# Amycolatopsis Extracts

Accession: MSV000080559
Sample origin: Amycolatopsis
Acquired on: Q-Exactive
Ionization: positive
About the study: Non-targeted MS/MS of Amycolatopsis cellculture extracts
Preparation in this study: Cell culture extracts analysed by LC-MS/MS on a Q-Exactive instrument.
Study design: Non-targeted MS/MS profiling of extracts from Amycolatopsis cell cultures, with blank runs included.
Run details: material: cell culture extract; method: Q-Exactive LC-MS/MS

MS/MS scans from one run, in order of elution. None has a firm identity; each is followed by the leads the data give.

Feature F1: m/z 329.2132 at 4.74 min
79.0545; I=0.083 <C6H7+>
81.0701; I=0.130 <C6H9+>
87.0265; I=0.119 <C4H7S+>
93.0701; I=0.129 <C7H9+>
95.0856; I=0.134 <C7H11+>
98.9842; I=0.163
107.0856; I=0.086 <C8H11+>
109.1013; I=0.071 <C8H13+>
113.0419; I=0.061 <C6H9S+>
127.0578; I=0.056 <C7H11S+>
135.1170; I=0.056 <C10H15+>
155.0892; I=0.100 <C9H15S+>
159.0838; I=0.066 <C8H15OS+>
169.1048; I=0.058 <C10H17S+>
183.1205; I=0.076 <C11H19S+>
293.1916; I=0.103
311.2032; I=1.000 <C18H31O2S+>
329.2115; I=0.279 <precursor>
What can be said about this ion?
Tentative composition C18H33O3S+. Estimated probability 0.76.

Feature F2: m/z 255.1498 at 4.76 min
81.0701; I=0.098 <C6H9+>
92.0495; I=0.238 <C6H6N+>
95.0855; I=0.090 <C7H11+>
107.0855; I=0.061 <C8H11+>
109.1012; I=0.135 <C8H13+>
121.1014; I=0.069 <C9H13+>
135.0551; I=0.066 <C7H7N2O+>
135.1167; I=0.073 <C10H15+>
168.0810; I=0.089 <C12H10N+>
173.1324; I=0.162 <C13H17+>
185.1077; I=0.068 <C12H13N2+>
195.1375; I=0.097
212.0937; I=0.131 <C13H12N2O+•>
213.1026; I=1.000 <C13H13N2O+>
214.2536; I=0.099
237.1272; I=0.082
237.1840; I=0.091
255.1499; I=0.983 <precursor>
What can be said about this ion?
C16H19N2O+; most likely C16H18N2O as [M+H]+. No structure assigned. Estimated probability 0.89.
Chance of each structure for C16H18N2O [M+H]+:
  N-[4-(N-propan-2-ylanilino)phenyl]formamide, CC(C)N(c1ccccc1)c1ccc(NC=O)cc1: 0.19
  CC(C)N(C=O)c1ccc(Nc2ccccc2)cc1 (in silico): 0.11
  something else: 0.70

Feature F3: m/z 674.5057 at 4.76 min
99.0805; I=0.062 <C6H11O+>
101.0962; I=0.055 <C6H13O+>
115.0754; I=0.141 <C6H11O2+>
117.0911; I=1.000 <C6H13O2+>
175.1330; I=0.462 <C9H19O3+>
233.1748; I=0.163 <C12H25O4+>
291.2162; I=0.045 <C15H31O5+>
447.3471; I=0.080
Which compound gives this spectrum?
[M+NH4]+ of C33H68O12, probably PPG (11), CC(O)COC(C)COC(C)COC(C)COC(C)COC(C)COC(C)COC(C)COC(C)COC(C)COC(C)CO. Class: Organooxygen compounds. Estimated probability 0.71.
Chance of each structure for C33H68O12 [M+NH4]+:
  PPG (11), CC(O)COC(C)COC(C)COC(C)COC(C)COC(C)COC(C)COC(C)COC(C)COC(C)COC(C)CO: 0.71
  something else: 0.29

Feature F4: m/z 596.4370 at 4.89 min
83.0857; I=0.119 <C6H11+>
87.0442; I=0.072 <C4H7O2+>
89.0598; I=0.908 <C4H9O2+>
93.0697; I=0.098 <C7H9+>
95.0857; I=0.099 <C7H11+>
107.0856; I=0.272 <C8H11+>
109.1012; I=0.087 <C8H13+>
121.1012; I=0.249 <C9H13+>
133.0860; I=0.801 <C6H13O3+>
135.1168; I=1.000 <C10H15+>
149.1327; I=0.112 <C11H17+>
177.1121; I=0.241 <C8H17O4+>
191.1794; I=0.314 <C14H23+>
195.1228; I=0.128 <C8H19O5+>
239.1489; I=0.232 <C10H23O6+>
283.1750; I=0.167 <C12H27O7+>
327.2011; I=0.475 <C14H31O8+>
371.2287; I=0.143 <C16H35O9+>
Identity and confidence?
Tentative composition C30H62NO10+. Estimated probability 0.52.

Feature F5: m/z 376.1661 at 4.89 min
135.1168; I=0.019 <C10H15+>
187.0866; I=0.071 <C11H11N2O+>
213.0659; I=0.019 <C12H9N2O2+>
255.1125; I=0.036 <C15H15N2O2+>
288.1128; I=0.024 <C18H14N3O+>
289.1207; I=0.053
295.2079; I=0.021
301.0963; I=0.019 <C19H13N2O2+>
306.1230; I=0.147 <C18H16N3O2+>
313.2189; I=0.150
319.1072; I=0.018 <C19H15N2O3+>
320.1151; I=0.022
330.1598; I=0.025 <C21H20N3O+>
331.2299; I=0.056
334.1184; I=0.305 <C19H16N3O3+>
348.1708; I=0.163 <C21H22N3O2+>
358.1551; I=0.017 <C22H20N3O2+>
376.1658; I=1.000 <precursor>
Annotation?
C22H22N3O3+; most likely C22H21N3O3 as [M+H]+. No structure assigned. Estimated probability 0.81.

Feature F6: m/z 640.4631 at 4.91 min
83.0857; I=0.068 <C6H11+>
87.0442; I=0.132 <C4H7O2+>
89.0599; I=1.000 <C4H9O2+>
102.0679; I=0.079
107.0858; I=0.091 <C8H11+>
121.1014; I=0.099 <C9H13+>
133.0860; I=0.878 <C6H13O3+>
135.1169; I=0.624 <C10H15+>
149.1325; I=0.096 <C11H17+>
177.1123; I=0.295 <C8H17O4+>
184.1799; I=0.058
191.1797; I=0.101 <C14H23+>
323.2588; I=0.075 <C20H35O3+>
353.2107; I=0.089
371.2287; I=0.472 <C16H35O9+>
542.4256; I=0.069
551.2979; I=0.067
626.9807; I=0.063
Annotation?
Tentative composition C32H66NO11+. The call may need more than this one scan. Estimated probability 0.59.

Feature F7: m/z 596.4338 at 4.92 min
83.0857; I=0.051 <C6H11+>
87.0442; I=0.096 <C4H7O2+>
89.0597; I=1.000 <C4H9O2+>
93.0696; I=0.061 <C7H9+>
95.0856; I=0.058 <C7H11+>
107.0856; I=0.084 <C8H11+>
109.1016; I=0.052 <C8H13+>
121.1013; I=0.099 <C9H13+>
124.0808; I=0.051
133.0861; I=0.694 <C6H13O3+>
135.1167; I=0.531 <C10H15+>
177.1125; I=0.254 <C8H17O4+>
191.1791; I=0.088 <C14H23+>
221.1387; I=0.063 <C10H21O5+>
327.2002; I=0.388 <C14H31O8+>
353.2122; I=0.176
447.3431; I=0.044
596.4374; I=0.106 <precursor>
Best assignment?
Tentative composition C30H62NO10+. Estimated probability 0.52.

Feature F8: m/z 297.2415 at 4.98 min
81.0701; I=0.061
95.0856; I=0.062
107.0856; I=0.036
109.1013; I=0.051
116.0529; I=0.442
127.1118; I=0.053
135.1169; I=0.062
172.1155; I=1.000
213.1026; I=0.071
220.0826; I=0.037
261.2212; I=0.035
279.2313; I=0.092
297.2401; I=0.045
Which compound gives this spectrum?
C18H33O3+; most likely C18H32O3 as [M+H]+. No structure assigned. Much of the strong signal is not assigned to this ion.

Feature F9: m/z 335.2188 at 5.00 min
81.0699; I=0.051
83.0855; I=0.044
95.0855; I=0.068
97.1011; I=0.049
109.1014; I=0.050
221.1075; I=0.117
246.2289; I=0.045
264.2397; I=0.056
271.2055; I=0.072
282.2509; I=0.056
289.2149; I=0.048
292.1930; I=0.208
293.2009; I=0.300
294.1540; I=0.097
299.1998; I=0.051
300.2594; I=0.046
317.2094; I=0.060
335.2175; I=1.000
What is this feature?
Tentative composition C18H32NaO4+. This scan alone may not settle the call.

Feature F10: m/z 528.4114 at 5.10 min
83.0858; I=0.081 <C6H11+>
85.1014; I=0.402 <C6H13+>
87.0442; I=0.052 <C4H7O2+>
89.0599; I=1.000 <C4H9O2+>
99.1169; I=0.045 <C7H15+>
117.0911; I=0.071 <C6H13O2+>
133.0860; I=0.752 <C6H13O3+>
141.1639; I=0.063 <C10H21+>
177.1123; I=0.236 <C8H17O4+>
221.1389; I=0.053 <C10H21O5+>
229.2164; I=0.080 <C14H29O2+>
273.2422; I=0.072 <C16H33O3+>
283.1747; I=0.042 <C12H27O7+>
371.2279; I=0.106 <C16H35O9+>
447.3470; I=0.044
511.3842; I=0.218 <C26H55O9+>
528.4129; I=0.048 <precursor>
Annotation?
[M+NH4]+ of C26H54O9; a weak lead is CCCCCCCCCCOCCOCCOCCOCCOCCOCCOCCOCCO or something close to it. Estimated probability 0.69.
Chance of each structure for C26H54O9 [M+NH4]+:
  CCCCCCCCCCOCCOCCOCCOCCOCCOCCOCCOCCO: 0.69
  something else: 0.31

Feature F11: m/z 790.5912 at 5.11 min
87.0441; I=0.050 <C4H7O2+>
97.0650; I=0.036
99.0806; I=0.083 <C6H11O+>
101.0962; I=0.061 <C6H13O+>
115.0755; I=0.230 <C6H11O2+>
117.0911; I=1.000 <C6H13O2+>
157.1227; I=0.051 <C9H17O2+>
159.1382; I=0.034
175.1331; I=0.430 <C9H19O3+>
233.1752; I=0.153 <C12H25O4+>
291.2158; I=0.040 <C15H31O5+>
447.3481; I=0.087
448.3506; I=0.032
Annotation?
[M+NH4]+ of C39H80O14, probably CC(O)COC(C)COC(C)COC(C)COC(C)COC(C)COC(C)COC(C)COC(C)COC(C)COC(C)COC(C)COC(C)CO. Estimated probability 0.76.
Chance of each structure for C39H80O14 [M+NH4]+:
  CC(O)COC(C)COC(C)COC(C)COC(C)COC(C)COC(C)COC(C)COC(C)COC(C)COC(C)COC(C)COC(C)CO: 0.76
  something else: 0.24

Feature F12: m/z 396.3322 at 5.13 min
83.0858; I=0.074 <C6H11+>
85.1014; I=0.383 <C6H13+>
89.0599; I=1.000 <C4H9O2+>
99.1169; I=0.033
133.0860; I=0.698 <C6H13O3+>
141.1638; I=0.044 <C10H21+>
151.0966; I=0.053 <C6H15O4+>
177.1123; I=0.144 <C8H17O4+>
195.1231; I=0.037
229.2166; I=0.050
239.1491; I=0.407 <C10H23O6+>
273.2422; I=0.032
379.3060; I=0.504 <C20H43O6+>
What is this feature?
[M+NH4]+ of C20H42O6; a weak lead is 2-[2-[2-[2-(2-decoxyethoxy)ethoxy]ethoxy]ethoxy]ethanol, CCCCCCCCCCOCCOCCOCCOCCOCCO or something close to it. Estimated probability 0.51.
Chance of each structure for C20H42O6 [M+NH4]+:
  2-[2-[2-[2-(2-decoxyethoxy)ethoxy]ethoxy]ethoxy]ethanol, CCCCCCCCCCOCCOCCOCCOCCOCCO: 0.51
  CCCCC(C)CCCCOCCOCCOCCOCCOCCO: 0.06
  CCCCCCC(C)CCOCCOCCOCCOCCOCCO: 0.05
  CC(C)CCCCCCCOCCOCCOCCOCCOCCO: 0.04
  CCCCCC(C)CCCOCCOCCOCCOCCOCCO: 0.04
  something else: 0.30

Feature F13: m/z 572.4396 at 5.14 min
83.0857; I=0.045 <C6H11+>
85.1014; I=0.302 <C6H13+>
87.0442; I=0.086 <C4H7O2+>
89.0599; I=1.000 <C4H9O2+>
99.1169; I=0.042 <C7H15+>
117.0911; I=0.069 <C6H13O2+>
131.0706; I=0.033
133.0860; I=0.708 <C6H13O3+>
141.1638; I=0.051 <C10H21+>
177.1124; I=0.217 <C8H17O4+>
221.1391; I=0.055 <C10H21O5+>
229.2165; I=0.075 <C14H29O2+>
273.2421; I=0.064 <C16H33O3+>
415.2542; I=0.078 <C18H39O10+>
447.3483; I=0.040
555.4112; I=0.115 <C28H59O10+>
572.4440; I=0.042 <precursor>
What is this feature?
[M+NH4]+ of C28H58O10; a weak lead is CCCCCCCCCCOCCOCCOCCOCCOCCOCCOCCOCCOCCO or something close to it. Estimated probability 0.56.
Chance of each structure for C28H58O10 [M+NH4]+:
  CCCCCCCCCCOCCOCCOCCOCCOCCOCCOCCOCCOCCO: 0.56
  CC(C)CCCCCCCOCCOCCOCCOCCOCCOCCOCCOCCOCCO: 0.03
  something else: 0.41

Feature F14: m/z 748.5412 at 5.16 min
85.1014; I=0.186 <C6H13+>
87.0443; I=0.195 <C4H7O2+>
89.0599; I=1.000 <C4H9O2+>
117.0911; I=0.082 <C6H13O2+>
131.0704; I=0.044 <C6H11O3+>
133.0861; I=0.579 <C6H13O3+>
141.1635; I=0.034
175.0967; I=0.048 <C8H15O4+>
177.1122; I=0.184 <C8H17O4+>
447.3488; I=0.044
748.5321; I=0.039
Annotation?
[M+NH4]+ of C36H74O14; a weak lead is CCCCCCCCCCOCCOCCOCCOCCOCCOCCOCCOCCOCCOCCOCCOCCOCCO or something close to it. Estimated probability 0.59.
Chance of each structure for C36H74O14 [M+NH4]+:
  CCCCCCCCCCOCCOCCOCCOCCOCCOCCOCCOCCOCCOCCOCCOCCOCCO: 0.59
  something else: 0.41

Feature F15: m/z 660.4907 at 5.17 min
85.1014; I=0.199 <C6H13+>
87.0443; I=0.111 <C4H7O2+>
89.0599; I=1.000 <C4H9O2+>
117.0912; I=0.075 <C6H13O2+>
131.0708; I=0.039
133.0861; I=0.604 <C6H13O3+>
141.1638; I=0.034
177.1124; I=0.212 <C8H17O4+>
221.1390; I=0.040
229.2165; I=0.034
273.2424; I=0.042 <C16H33O3+>
447.3484; I=0.035
503.3058; I=0.035
643.4665; I=0.051 <C32H67O12+>
660.4933; I=0.044 <precursor>
Which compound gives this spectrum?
[M+NH4]+ of C32H66O12; a weak lead is CCCCCCCCCCOCCOCCOCCOCCOCCOCCOCCOCCOCCOCCOCCO or something close to it. Estimated probability 0.59.
Chance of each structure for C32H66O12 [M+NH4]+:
  CCCCCCCCCCOCCOCCOCCOCCOCCOCCOCCOCCOCCOCCOCCO: 0.59
  something else: 0.41

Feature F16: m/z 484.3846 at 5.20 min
85.1014; I=0.198 <C6H13+>
87.0443; I=0.040
89.0599; I=1.000 <C4H9O2+>
117.0911; I=0.038
133.0861; I=0.643 <C6H13O3+>
141.1639; I=0.036
177.1123; I=0.195 <C8H17O4+>
221.1387; I=0.036
229.2164; I=0.058 <C14H29O2+>
239.1491; I=0.031
273.2425; I=0.047
283.1753; I=0.036
327.2014; I=0.209 <C14H31O8+>
467.3585; I=0.165 <C24H51O8+>
Best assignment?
[M+NH4]+ of C24H50O8; a weak lead is CCCCCCCCCCOCCOCCOCCOCCOCCOCCOCCO or something close to it. Estimated probability 0.66.
Chance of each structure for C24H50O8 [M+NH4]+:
  CCCCCCCCCCOCCOCCOCCOCCOCCOCCOCCO: 0.66
  something else: 0.34

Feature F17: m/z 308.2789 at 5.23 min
85.1014; I=0.243 <C6H13+>
89.0599; I=1.000
107.0704; I=0.056 <C4H11O3+>
133.0860; I=0.302
151.0967; I=0.773 <C6H15O4+>
291.2527; I=0.286 <C16H35O4+>
Identity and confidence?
[M+NH4]+ of C16H34O4; a weak lead is 2-[2-(2-decoxyethoxy)ethoxy]ethanol, CCCCCCCCCCOCCOCCOCCO or something close to it. Estimated probability 0.56.
Chance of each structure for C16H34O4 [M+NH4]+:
  2-[2-(2-decoxyethoxy)ethoxy]ethanol, CCCCCCCCCCOCCOCCOCCO: 0.56
  2-[2-[2-(8-methylnonoxy)ethoxy]ethoxy]ethanol, CC(C)CCCCCCCOCCOCCOCCO: 0.11
  something else: 0.33

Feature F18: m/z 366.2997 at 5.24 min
88.0759; I=0.463 <C4H10NO+>
89.0598; I=0.049
106.0864; I=1.000 <C4H12NO2+>
195.1229; I=0.047
305.2471; I=0.043 <C20H33O2+>
324.0552; I=0.032
348.2904; I=0.050 <C22H38NO2+>
349.2963; I=0.040
366.3025; I=0.142 <precursor>
Which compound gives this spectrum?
A weak lead: FA 18:3 amide of diethanolamine, C22H39NO3, [M+H]+. Estimated probability 0.64.

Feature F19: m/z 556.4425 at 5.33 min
85.1014; I=0.061 <C6H13+>
87.0442; I=0.039
89.0599; I=1.000 <C4H9O2+>
133.0860; I=0.749 <C6H13O3+>
177.1124; I=0.256 <C8H17O4+>
221.1387; I=0.040
283.1749; I=0.040 <C12H27O7+>
327.2016; I=0.031
371.2282; I=0.398 <C16H35O9+>
539.4156; I=0.042 <C28H59O9+>
556.4427; I=0.034 <precursor>
What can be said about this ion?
Likely Octaethylene glycol monododecyl ether, CCCCCCCCCCCCOCCOCCOCCOCCOCCOCCOCCOCCO or a close isomer (C28H58O9, [M+NH4]+). Class: Organooxygen compounds. Estimated probability 0.74.
Chance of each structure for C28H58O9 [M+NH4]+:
  Octaethylene glycol monododecyl ether, CCCCCCCCCCCCOCCOCCOCCOCCOCCOCCOCCOCCO: 0.74
  something else: 0.26

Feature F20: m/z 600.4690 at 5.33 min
85.1014; I=0.077 <C6H13+>
87.0442; I=0.062 <C4H7O2+>
89.0599; I=1.000 <C4H9O2+>
133.0861; I=0.755 <C6H13O3+>
177.1124; I=0.234 <C8H17O4+>
221.1389; I=0.048 <C10H21O5+>
327.2015; I=0.031
371.2283; I=0.031
415.2543; I=0.285 <C18H39O10+>
583.4415; I=0.040
600.4702; I=0.047 <precursor>
Best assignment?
Likely Polidocanol, CCCCCCCCCCCCOCCOCCOCCOCCOCCOCCOCCOCCOCCO or a close isomer (C30H62O10, [M+NH4]+). Class: Organooxygen compounds. Estimated probability 0.86.
Chance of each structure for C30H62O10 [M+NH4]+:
  Polidocanol, CCCCCCCCCCCCOCCOCCOCCOCCOCCOCCOCCOCCOCCO: 0.86
  something else: 0.14

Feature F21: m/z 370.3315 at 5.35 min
81.0701; I=0.067 <C6H9+>
83.0857; I=0.054 <C6H11+>
88.0758; I=1.000 <C4H10NO+>
95.0856; I=0.087 <C7H11+>
97.1013; I=0.034
102.0551; I=0.060 <C4H8NO2+>
106.0864; I=0.261 <C4H12NO2+>
109.1012; I=0.047 <C8H13+>
116.0707; I=0.256 <C5H10NO2+>
309.2783; I=0.396 <C20H37O2+>
334.3107; I=0.038
335.2934; I=0.051 <C22H39O2+>
352.3217; I=0.095 <C22H42NO2+>
370.3317; I=0.975 <precursor>
Which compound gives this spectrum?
The ion is C22H44NO3+. This scan alone may not settle the call. Estimated probability 0.95.
Chance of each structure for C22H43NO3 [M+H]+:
  N,N-bis(2-hydroxyethyl)octadeca-9,12-dien-1-amine oxide, CCCCCC=CCC=CCCCCCCCC[N+]([O-])(CCO)CCO: 0.26
  something else: 0.74

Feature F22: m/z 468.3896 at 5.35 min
85.1014; I=0.075 <C6H13+>
89.0598; I=1.000
133.0860; I=0.683
177.1123; I=0.214
195.1228; I=0.053 <C8H19O5+>
239.1490; I=0.043 <C10H23O6+>
283.1749; I=0.717 <C12H27O7+>
451.3633; I=0.067 <C24H51O7+>
Annotation?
C24H54NO7+; most likely C24H50O7 as [M+NH4]+. No structure assigned. Estimated probability 0.84.
Chance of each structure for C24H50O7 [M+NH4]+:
  Hexaethylene glycol monododecyl ether, CCCCCCCCCCCCOCCOCCOCCOCCOCCOCCO: 0.38
  CCCCCCCCCCC(C)OCCOCCOCCOCCOCCOCCO (in silico): 0.05
  something else: 0.57

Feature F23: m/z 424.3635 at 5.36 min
85.1014; I=0.096 <C6H13+>
89.0598; I=1.000
133.0860; I=0.745
151.0967; I=0.061 <C6H15O4+>
177.1123; I=0.117
195.1228; I=0.055 <C8H19O5+>
239.1491; I=0.885 <C10H23O6+>
407.3371; I=0.109 <C22H47O6+>
Which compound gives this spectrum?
Likely Laureth-5, CCCCCCCCCCCCOCCOCCOCCOCCOCCO or a close isomer (C22H46O6, [M+NH4]+). Estimated probability 0.81.
Chance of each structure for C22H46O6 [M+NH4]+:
  Laureth-5, CCCCCCCCCCCCOCCOCCOCCOCCOCCO: 0.81
  something else: 0.19

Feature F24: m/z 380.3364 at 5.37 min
85.1013; I=0.083 <C6H13+>
89.0598; I=0.729
107.0703; I=0.062 <C4H11O3+>
114.0914; I=0.040
133.0860; I=0.417
151.0966; I=0.069 <C6H15O4+>
177.1123; I=0.087
195.1228; I=1.000 <C8H19O5+>
351.3459; I=0.034
363.3109; I=0.123 <C20H43O5+>
Identity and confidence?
[M+NH4]+ of C20H42O5; a weak lead is 3,6,9,12-Tetraoxatetracosan-1-ol, CCCCCCCCCCCCOCCOCCOCCOCCO or something close to it. Class: Organooxygen compounds. Estimated probability 0.68.
Chance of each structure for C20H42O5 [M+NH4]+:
  3,6,9,12-Tetraoxatetracosan-1-ol, CCCCCCCCCCCCOCCOCCOCCOCCO: 0.68
  2-[2-[2-(2-dodecan-2-yloxyethoxy)ethoxy]ethoxy]ethanol, CCCCCCCCCCC(C)OCCOCCOCCOCCO: 0.09
  2-[2-[2-(2-dodecan-3-yloxyethoxy)ethoxy]ethoxy]ethanol, CCCCCCCCCC(CC)OCCOCCOCCOCCO: 0.06
  something else: 0.17

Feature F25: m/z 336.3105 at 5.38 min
85.1013; I=0.117 <C6H13+>
89.0598; I=0.642
107.0703; I=0.037
133.0860; I=0.136
151.0966; I=1.000 <C6H15O4+>
319.2842; I=0.079 <C18H39O4+>
What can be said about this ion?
Likely Triethylene Glycol Monododecyl Ether, CCCCCCCCCCCCOCCOCCOCCO or a close isomer (C18H38O4, [M+NH4]+). Estimated probability 0.72.
Chance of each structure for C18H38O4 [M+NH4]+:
  Triethylene Glycol Monododecyl Ether, CCCCCCCCCCCCOCCOCCOCCO: 0.72
  2-[2-[2-(10-methylundecoxy)ethoxy]ethoxy]ethanol, CC(C)CCCCCCCCCOCCOCCOCCO: 0.06
  2-[2-[2-(3-methylundecoxy)ethoxy]ethoxy]ethanol, CCCCCCCCC(C)CCOCCOCCOCCO: 0.05
  2-[2-[2-(9-methylundecoxy)ethoxy]ethoxy]ethanol, CCC(C)CCCCCCCCOCCOCCOCCO: 0.04
  2-[2-[2-(5-methylundecoxy)ethoxy]ethoxy]ethanol, CCCCCCC(C)CCCCOCCOCCOCCO: 0.03
  something else: 0.10
